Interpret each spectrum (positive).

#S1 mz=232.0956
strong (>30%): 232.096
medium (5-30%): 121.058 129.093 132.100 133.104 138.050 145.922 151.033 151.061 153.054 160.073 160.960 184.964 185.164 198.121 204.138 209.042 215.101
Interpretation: Tentative composition C13H14NO3+. A better scan would help confirm this. tR 115 s.

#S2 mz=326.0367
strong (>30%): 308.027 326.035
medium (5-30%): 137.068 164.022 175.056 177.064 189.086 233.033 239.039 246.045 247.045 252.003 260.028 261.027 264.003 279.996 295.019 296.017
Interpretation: [M+H]+ of C11H11N5O3S2, probably Urothion, CSc1c(C(O)CO)sc2nc3nc(N)[nH]c(=O)c3nc12. tR 119 s.

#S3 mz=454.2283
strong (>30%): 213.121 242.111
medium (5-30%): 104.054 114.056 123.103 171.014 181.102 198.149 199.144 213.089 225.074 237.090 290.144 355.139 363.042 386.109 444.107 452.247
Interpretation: Ion C20H32N5O7+, likely [M+H]+ of C20H31N5O7; structure open. A better scan would help confirm this. tR 123 s.
Structure candidates for C20H31N5O7 [M+H]+, most likely first: CC(=O)NC(C)C(=O)NC(CCC(N)=O)C(=O)N1CCCC1C(=O)N1CCCC1C(=O)O (in silico), p=14%; other, p=86%
Peaks: 355.139 C18H19N4O4+; 290.144 C10H20N5O5+; 237.090 C16H13O2+; 225.074 C9H11N3O4+•; 213.121 C8H15N5O2+•; 213.089 C12H11N3O+•; 199.144 C10H19N2O2+; 198.149 C11H20NO2+; 171.014 C4H3N4O4+; 114.056 C5H8NO2+

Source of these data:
Organism: Homo sapiens
Acquired on: maXis impact HD
Method: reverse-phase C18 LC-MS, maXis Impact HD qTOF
Extract: 90% ethanol-water
Material: stool (fecal swab)
Title: American Gut Phase 1 - Metabolomics
